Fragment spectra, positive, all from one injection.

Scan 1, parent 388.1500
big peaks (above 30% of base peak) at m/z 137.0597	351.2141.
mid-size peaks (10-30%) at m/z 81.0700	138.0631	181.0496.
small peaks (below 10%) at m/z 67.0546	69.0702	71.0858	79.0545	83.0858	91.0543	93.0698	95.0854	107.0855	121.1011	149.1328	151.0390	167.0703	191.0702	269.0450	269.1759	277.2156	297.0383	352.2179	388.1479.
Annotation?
Tentative composition C19H22N3O6+. Confidence 0.53. Eluted at 4.5 min.
Peak formulas, by exact mass: 67.0546: C5H7+; 81.0700: C6H9+; 83.0858: C6H11+; 93.0698: C7H9+; 95.0854: C7H11+; 107.0855: C8H11+; 121.1011: C9H13+; 137.0597: C8H9O2+; 151.0390: C8H7O3+; 167.0703: C9H11O3+; 181.0496: C9H9O4+; 191.0702: C11H11O3+; 269.0450: C15H9O5+; 388.1479: C19H22N3O6+ precursor

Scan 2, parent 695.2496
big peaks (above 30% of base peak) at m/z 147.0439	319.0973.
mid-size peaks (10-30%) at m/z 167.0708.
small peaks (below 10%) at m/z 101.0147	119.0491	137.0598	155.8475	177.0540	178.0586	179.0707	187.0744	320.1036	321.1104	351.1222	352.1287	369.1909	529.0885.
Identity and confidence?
Fragments with one fitting formula: 167.0708 C9H11O3+, 137.0598 C8H9O2+. No confident formula. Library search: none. Eluted at 4.9 min.

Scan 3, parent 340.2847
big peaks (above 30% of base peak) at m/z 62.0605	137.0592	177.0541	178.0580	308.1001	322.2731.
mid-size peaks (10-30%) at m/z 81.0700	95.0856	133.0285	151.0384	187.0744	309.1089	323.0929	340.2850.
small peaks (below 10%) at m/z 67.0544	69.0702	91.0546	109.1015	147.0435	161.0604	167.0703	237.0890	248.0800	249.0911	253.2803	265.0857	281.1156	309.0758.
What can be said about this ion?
Likely the lipid NAE 18:2;O (C20H37NO3, [M+H]+). Confidence 0.70. Eluted at 5.0 min.
Peak formulas, by exact mass: 62.0605: C2H8NO+; 67.0544: C5H7+; 69.0702: C5H9+; 81.0700: C6H9+; 91.0546: C7H7+; 95.0856: C7H11+; 109.1015: C8H13+; 137.0592: C8H9O2+; 167.0703: C9H11O3+; 322.2731: C20H36NO2+ (H2O lost); 340.2850: C20H38NO3+ precursor

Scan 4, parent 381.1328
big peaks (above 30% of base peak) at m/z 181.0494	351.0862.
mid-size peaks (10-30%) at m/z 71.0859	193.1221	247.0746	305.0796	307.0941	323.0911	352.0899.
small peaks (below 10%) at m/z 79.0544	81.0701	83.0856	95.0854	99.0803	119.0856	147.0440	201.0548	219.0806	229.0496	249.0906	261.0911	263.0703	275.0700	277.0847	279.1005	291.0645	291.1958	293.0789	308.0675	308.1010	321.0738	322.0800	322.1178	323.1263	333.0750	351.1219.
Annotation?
Ion C22H21O6+, likely [M+H]+ of C22H20O6; structure open. Confidence 0.81. Eluted at 4.9 min.
Peak formulas, by exact mass: 71.0859: C5H11+; 79.0544: C6H7+; 81.0701: C6H9+; 83.0856: C6H11+; 95.0854: C7H11+; 99.0803: C6H11O+; 119.0856: C9H11+; 147.0440: C9H7O2+; 181.0494: C9H9O4+; 201.0548: C12H9O3+; 219.0806: C16H11O+; 229.0496: C13H9O4+; 247.0746: C17H11O2+; 249.0906: C17H13O2+; 261.0911: C18H13O2+; 263.0703: C17H11O3+; 291.0645: C18H11O4+ (C4H10O2 lost); 323.0911: C19H15O5+ (C3H6O lost); 333.0750: C20H13O5+ (C2H8O lost); 351.0862: C20H15O6+ (C2H6 lost); 351.1219: C21H19O5+ (CH2O lost)

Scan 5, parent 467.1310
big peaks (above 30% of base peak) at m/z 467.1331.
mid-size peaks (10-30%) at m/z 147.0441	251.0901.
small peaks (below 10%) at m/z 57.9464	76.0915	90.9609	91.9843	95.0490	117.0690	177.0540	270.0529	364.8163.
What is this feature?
Ion C23H24NaO9+, likely [M+Na]+ of C23H24O9; structure open. This ion alone may not settle the call. Confidence 0.78. Eluted at 4.5 min.
Peak formulas, by exact mass: 95.0490: C6H7O+; 117.0690: C9H9+; 147.0441: C9H7O2+; 177.0540: C10H9O3+; 270.0529: C15H10O5+•; 467.1331: C23H24NaO9+ precursor

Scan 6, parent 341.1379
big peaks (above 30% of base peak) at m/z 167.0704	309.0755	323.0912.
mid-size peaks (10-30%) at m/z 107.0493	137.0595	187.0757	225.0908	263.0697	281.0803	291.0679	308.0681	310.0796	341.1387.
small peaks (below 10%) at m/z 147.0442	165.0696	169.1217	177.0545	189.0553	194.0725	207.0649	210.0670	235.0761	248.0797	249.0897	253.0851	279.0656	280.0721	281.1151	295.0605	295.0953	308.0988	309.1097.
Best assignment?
Tentative composition C20H21O5+. Eluted at 5.0 min.

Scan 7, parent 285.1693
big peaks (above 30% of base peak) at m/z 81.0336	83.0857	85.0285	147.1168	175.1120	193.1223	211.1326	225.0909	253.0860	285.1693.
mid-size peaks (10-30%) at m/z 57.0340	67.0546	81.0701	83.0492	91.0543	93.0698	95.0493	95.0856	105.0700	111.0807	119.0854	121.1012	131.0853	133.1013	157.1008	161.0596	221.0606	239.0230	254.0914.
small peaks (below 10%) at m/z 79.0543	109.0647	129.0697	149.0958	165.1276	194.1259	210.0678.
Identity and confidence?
Ion C15H25O5+, likely [M+H]+ of C15H24O5; structure open. Confidence 0.71. Eluted at 4.5 min.
Possible structures for C15H24O5 [M+H]+ (probability): O=C(CCCCCCCc1ccco1)OCC(O)CO (in silico), p=0.11; CCC=CCC1C(=O)CCC1CC(=O)OCC(O)CO, p=0.10; not listed, p=0.79
Peak formulas, by exact mass: 57.0340: C3H5O+; 67.0546: C5H7+; 79.0543: C6H7+; 81.0336: C5H5O+; 81.0701: C6H9+; 83.0492: C5H7O+; 83.0857: C6H11+; 85.0285: C4H5O2+; 91.0543: C7H7+; 93.0698: C7H9+; 95.0493: C6H7O+; 95.0856: C7H11+; 105.0700: C8H9+; 109.0647: C7H9O+; 111.0807: C7H11O+; 119.0854: C9H11+; 121.1012: C9H13+; 129.0697: C10H9+; 131.0853: C10H11+; 133.1013: C10H13+; 147.1168: C11H15+; 149.0958: C10H13O+; 157.1008: C12H13+; 165.1276: C11H17O+; 175.1120: C12H15O+; 193.1223: C12H17O2+ (C3H8O3 lost); 211.1326: C12H19O3+ (C3H6O2 lost); 285.1693: C15H25O5+ precursor

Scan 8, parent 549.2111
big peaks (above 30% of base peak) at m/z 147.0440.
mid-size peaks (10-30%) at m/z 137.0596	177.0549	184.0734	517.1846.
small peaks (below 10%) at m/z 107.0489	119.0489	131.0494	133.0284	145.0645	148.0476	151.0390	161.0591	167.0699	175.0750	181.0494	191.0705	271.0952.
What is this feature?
Tentative composition C31H33O9+. Confidence 0.71. Eluted at 4.5 min.
Peak formulas, by exact mass: 119.0489: C8H7O+; 131.0494: C9H7O+; 133.0284: C8H5O2+; 137.0596: C8H9O2+; 147.0440: C9H7O2+; 151.0390: C8H7O3+; 161.0591: C10H9O2+; 167.0699: C9H11O3+; 175.0750: C11H11O2+; 177.0549: C10H9O3+; 181.0494: C9H9O4+; 184.0734: C9H12O4+•; 191.0705: C11H11O3+; 517.1846: C30H29O8+ (CH4O lost)

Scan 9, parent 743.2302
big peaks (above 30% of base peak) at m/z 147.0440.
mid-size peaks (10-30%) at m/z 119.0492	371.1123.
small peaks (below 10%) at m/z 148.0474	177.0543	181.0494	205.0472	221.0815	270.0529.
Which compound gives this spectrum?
Ranked ion formulas (unconfirmed): C38H40NaO14+, score 0.69. If right, neutral C38H40O14, [M+Na]+. Under C38H40NaO14+: peaks explained: 371.1123 C20H19O7+, 181.0494 C9H9O4+, 147.0440 C9H7O2+, 119.0492 C8H7O+. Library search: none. Eluted at 4.5 min.

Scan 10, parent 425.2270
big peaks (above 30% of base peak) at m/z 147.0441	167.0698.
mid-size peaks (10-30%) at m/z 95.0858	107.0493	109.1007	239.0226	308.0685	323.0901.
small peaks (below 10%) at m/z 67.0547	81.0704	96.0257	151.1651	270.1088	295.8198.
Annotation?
Fragments with one fitting formula: 109.1007 C8H13+, 107.0493 C7H7O+, 95.0858 C7H11+, 81.0704 C6H9+, 67.0547 C5H7+. No confident formula. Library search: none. Eluted at 5.1 min.

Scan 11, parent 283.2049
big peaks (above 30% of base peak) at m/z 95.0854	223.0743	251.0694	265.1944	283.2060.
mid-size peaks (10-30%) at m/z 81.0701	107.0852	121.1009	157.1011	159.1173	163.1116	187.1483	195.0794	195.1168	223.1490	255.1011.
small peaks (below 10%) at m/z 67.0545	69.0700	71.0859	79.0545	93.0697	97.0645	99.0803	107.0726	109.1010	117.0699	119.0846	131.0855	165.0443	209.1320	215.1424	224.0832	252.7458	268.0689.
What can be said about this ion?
Tentative composition C20H27O+. Confidence 0.55. Eluted at 5.2 min.
Peak formulas, by exact mass: 67.0545: C5H7+; 69.0700: C5H9+; 71.0859: C5H11+; 79.0545: C6H7+; 81.0701: C6H9+; 93.0697: C7H9+; 95.0854: C7H11+; 97.0645: C6H9O+; 99.0803: C6H11O+; 107.0852: C8H11+; 109.1010: C8H13+; 117.0699: C9H9+; 119.0846: C9H11+; 121.1009: C9H13+; 131.0855: C10H11+; 157.1011: C12H13+; 159.1173: C12H15+; 163.1116: C11H15O+; 187.1483: C14H19+ (C6H8O lost); 195.1168: C15H15+ (C5H12O lost); 209.1320: C16H17+ (C4H10O lost); 215.1424: C15H19O+ (C5H8 lost); 223.1490: C17H19+ (C3H8O lost); 265.1944: C20H25+ (H2O lost); 283.2060: C20H27O+ precursor

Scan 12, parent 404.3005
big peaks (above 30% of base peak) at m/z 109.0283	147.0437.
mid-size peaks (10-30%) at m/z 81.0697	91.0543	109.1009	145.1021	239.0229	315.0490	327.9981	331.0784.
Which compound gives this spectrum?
Tentative composition C21H42NO6+. This ion alone may not settle the call. Confidence 0.76. Eluted at 5.1 min.
Peak formulas, by exact mass: 81.0697: C6H9+; 91.0543: C7H7+; 109.0283: C6H5O2+; 109.1009: C8H13+; 145.1021: C11H13+; 147.0437: C9H7O2+

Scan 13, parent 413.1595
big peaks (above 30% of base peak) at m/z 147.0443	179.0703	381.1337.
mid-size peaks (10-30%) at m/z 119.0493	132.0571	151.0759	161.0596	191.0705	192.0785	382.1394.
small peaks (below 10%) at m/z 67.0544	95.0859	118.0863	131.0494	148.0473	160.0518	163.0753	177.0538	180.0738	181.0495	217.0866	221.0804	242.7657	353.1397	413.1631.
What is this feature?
Tentative composition C23H25O7+. Confidence 0.88. Eluted at 5.0 min.
Peak formulas, by exact mass: 119.0493: C8H7O+; 131.0494: C9H7O+; 132.0571: C9H8O+•; 147.0443: C9H7O2+; 151.0759: C9H11O2+; 161.0596: C10H9O2+; 177.0538: C10H9O3+; 179.0703: C10H11O3+; 191.0705: C11H11O3+; 192.0785: C11H12O3+•; 381.1337: C22H21O6+ (CH4O lost); 413.1631: C23H25O7+ precursor

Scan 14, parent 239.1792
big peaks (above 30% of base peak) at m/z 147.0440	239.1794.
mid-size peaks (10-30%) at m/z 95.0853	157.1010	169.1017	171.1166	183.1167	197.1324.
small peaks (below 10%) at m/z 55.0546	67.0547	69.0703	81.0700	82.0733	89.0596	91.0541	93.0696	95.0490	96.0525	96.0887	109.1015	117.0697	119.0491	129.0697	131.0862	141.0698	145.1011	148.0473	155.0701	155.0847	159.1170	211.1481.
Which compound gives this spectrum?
Tentative composition C18H23+. Confidence 0.55. Eluted at 5.2 min.
Peak formulas, by exact mass: 55.0546: C4H7+; 67.0547: C5H7+; 69.0703: C5H9+; 81.0700: C6H9+; 91.0541: C7H7+; 95.0853: C7H11+; 109.1015: C8H13+; 129.0697: C10H9+; 131.0862: C10H11+; 145.1011: C11H13+ (C7H10 lost); 155.0847: C12H11+ (C6H12 lost); 157.1010: C12H13+ (C6H10 lost); 159.1170: C12H15+ (C6H8 lost); 169.1017: C13H13+ (C5H10 lost); 171.1166: C13H15+ (C5H8 lost); 183.1167: C14H15+ (C4H8 lost); 197.1324: C15H17+ (C3H6 lost); 211.1481: C16H19+ (C2H4 lost); 239.1794: C18H23+ precursor

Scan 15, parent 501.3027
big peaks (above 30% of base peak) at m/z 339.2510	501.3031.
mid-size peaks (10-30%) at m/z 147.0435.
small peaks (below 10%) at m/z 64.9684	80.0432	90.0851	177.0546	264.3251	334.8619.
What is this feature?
Mass differences fit C6H10O5 to 339.2510. Ranked ion formulas (unconfirmed): C24H46NaO9+, score 0.30. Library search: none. Eluted at 5.1 min.

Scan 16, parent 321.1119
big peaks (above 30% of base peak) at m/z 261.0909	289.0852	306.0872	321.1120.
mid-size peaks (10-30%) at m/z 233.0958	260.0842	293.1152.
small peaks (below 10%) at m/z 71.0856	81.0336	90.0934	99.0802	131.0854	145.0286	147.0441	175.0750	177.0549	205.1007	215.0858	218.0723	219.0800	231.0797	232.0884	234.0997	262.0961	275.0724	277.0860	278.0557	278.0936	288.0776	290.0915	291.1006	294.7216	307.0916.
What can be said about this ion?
Ion C20H17O4+, likely [M+H]+ of C20H16O4; structure open. Confidence 0.85. Eluted at 4.8 min.
Peak formulas, by exact mass: 81.0336: C5H5O+; 131.0854: C10H11+; 145.0286: C9H5O2+; 147.0441: C9H7O2+; 175.0750: C11H11O2+; 177.0549: C10H9O3+; 205.1007: C16H13+; 215.0858: C17H11+; 219.0800: C16H11O+; 231.0797: C17H11O+ (C3H6O3 lost); 232.0884: C17H12O+•; 233.0958: C17H13O+ (C3H4O3 lost); 261.0909: C18H13O2+ (C2H4O2 lost); 277.0860: C18H13O3+ (C2H4O lost); 278.0936: C18H14O3+•; 288.0776: C19H12O3+•; 289.0852: C19H13O3+ (CH4O lost); 291.1006: C19H15O3+ (CH2O lost); 321.1120: C20H17O4+ precursor

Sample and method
Source given for the study: C57BL/6N
MS platform: Q Exactive
Study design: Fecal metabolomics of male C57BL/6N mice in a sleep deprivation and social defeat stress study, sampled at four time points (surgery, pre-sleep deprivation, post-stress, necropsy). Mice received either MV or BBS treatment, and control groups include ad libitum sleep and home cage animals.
Extract: methanol-water (1:1)
Latitude and longitude as deposited: 42.06 N, 87.67 W
Time: post stress
Material: rodent bedding
Method: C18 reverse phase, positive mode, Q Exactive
Title: ONR Primary - Stool
